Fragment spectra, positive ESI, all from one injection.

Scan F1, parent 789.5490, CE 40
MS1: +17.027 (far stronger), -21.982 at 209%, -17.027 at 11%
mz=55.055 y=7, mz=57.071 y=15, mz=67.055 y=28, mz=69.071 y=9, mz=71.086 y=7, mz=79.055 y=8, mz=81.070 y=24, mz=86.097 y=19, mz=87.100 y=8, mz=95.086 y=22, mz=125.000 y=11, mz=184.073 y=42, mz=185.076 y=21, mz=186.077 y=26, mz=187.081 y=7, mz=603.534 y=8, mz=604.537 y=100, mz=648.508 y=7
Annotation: Likely the lipid PS 36:2 (C42H78NO10P, [M+H]+). What was isolated is the M+1 isotope of that ion. (p = 0.86). Eluted at 7.3 min.

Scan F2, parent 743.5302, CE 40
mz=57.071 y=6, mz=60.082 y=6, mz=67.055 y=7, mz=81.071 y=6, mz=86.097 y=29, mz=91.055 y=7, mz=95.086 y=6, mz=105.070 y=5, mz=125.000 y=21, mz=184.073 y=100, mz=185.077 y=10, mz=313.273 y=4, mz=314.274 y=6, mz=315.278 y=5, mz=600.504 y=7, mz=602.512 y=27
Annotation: Mass differences fit C2H8NO4P to 602.512. Fragment formulas: 184.073 C5H15NO4P+, 86.097 C5H12N+. Ion formula probably C40H76N2O8P+. (p = 0.80). Eluted at 7.3 min.

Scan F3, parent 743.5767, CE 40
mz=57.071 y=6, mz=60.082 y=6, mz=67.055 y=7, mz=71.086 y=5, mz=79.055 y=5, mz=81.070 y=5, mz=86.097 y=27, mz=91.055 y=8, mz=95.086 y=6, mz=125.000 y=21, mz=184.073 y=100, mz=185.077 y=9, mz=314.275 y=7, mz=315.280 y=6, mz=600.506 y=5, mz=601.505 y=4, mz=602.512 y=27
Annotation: Likely the lipid PC O-34:3 (C42H80NO7P, [M+H]+). What was isolated is the M+1 isotope of that ion. (p = 0.82) The spectrum may be mixed. Eluted at 7.3 min.

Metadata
Sample origin: Mus musculus
Mass spectrometer: Thermo Q Exactive Plus Orbitrap
Material: heart
Method: positive ion mode, reversed phase C18
Genotype: Fgf21 floxed control (wild type)
Treatment: sham surgery (control)
Time: 2 weeks post-surgery
Sample: surgery: Sham
Data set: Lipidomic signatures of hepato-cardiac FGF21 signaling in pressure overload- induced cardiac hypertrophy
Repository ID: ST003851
